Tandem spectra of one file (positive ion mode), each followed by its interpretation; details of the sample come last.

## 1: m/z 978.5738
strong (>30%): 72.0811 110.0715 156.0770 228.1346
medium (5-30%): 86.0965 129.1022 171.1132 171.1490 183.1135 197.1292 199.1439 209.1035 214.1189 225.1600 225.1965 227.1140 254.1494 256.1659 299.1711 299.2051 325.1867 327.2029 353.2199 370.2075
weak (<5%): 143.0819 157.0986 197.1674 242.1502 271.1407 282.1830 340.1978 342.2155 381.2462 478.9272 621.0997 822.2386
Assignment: Fragments with one fitting formula: 171.1132 C8H15N2O2+, 156.0770 C6H10N3O2+, 129.1022 C6H13N2O+, 110.0715 C5H8N3+, 86.0965 C5H12N+, 72.0811 C4H10N+. Possible markers: 110.0715 (histidine immonium). Retention 168 s.

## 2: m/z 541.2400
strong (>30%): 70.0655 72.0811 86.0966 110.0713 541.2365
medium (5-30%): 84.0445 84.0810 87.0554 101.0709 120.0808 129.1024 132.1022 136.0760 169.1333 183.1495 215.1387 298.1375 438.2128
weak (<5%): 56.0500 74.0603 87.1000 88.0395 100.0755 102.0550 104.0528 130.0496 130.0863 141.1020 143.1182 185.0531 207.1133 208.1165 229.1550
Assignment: Fragments with one fitting formula: 136.0760 C8H10NO+, 132.1022 C6H14NO2+, 129.1024 C6H13N2O+, 120.0808 C8H10N+, 110.0713 C5H8N3+, 101.0709 C4H9N2O+, 87.0554 C3H7N2O+, 86.0966 C5H12N+, 84.0810 C5H10N+, 84.0445 C4H6NO+, 72.0811 C4H10N+, 70.0655 C4H8N+. Possible markers: 136.0760 (tyrosine immonium), 120.0808 (phenylalanine immonium), 110.0713 (histidine immonium). Tentative formulas, best first: C26H33N6O7+ (score 0.09, explains 94%). Retention 173 s.

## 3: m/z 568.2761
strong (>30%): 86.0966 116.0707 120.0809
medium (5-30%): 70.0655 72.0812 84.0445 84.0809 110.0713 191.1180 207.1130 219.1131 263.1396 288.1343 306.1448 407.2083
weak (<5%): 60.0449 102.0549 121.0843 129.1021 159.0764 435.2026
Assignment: Fragments with one fitting formula: 120.0809 C8H10N+, 116.0707 C5H10NO2+, 110.0713 C5H8N3+, 86.0966 C5H12N+, 84.0809 C5H10N+, 84.0445 C4H6NO+, 72.0812 C4H10N+, 70.0655 C4H8N+. Possible markers: 120.0809 (phenylalanine immonium), 86.0966 (leucine or isoleucine immonium), 70.0655 (proline immonium). Tentative formulas, best first: C29H38N5O7+ (score 0.15, explains 100%). Retention 180 s.

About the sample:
Source: Mus musculus
Acquired on: Q Exactive
Method: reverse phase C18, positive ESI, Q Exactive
Extract: methanol-water (1:1)
Material: colon
Project: ABX 3D Mouse Plates 1-16
Keywords: 3DMouse
MassIVE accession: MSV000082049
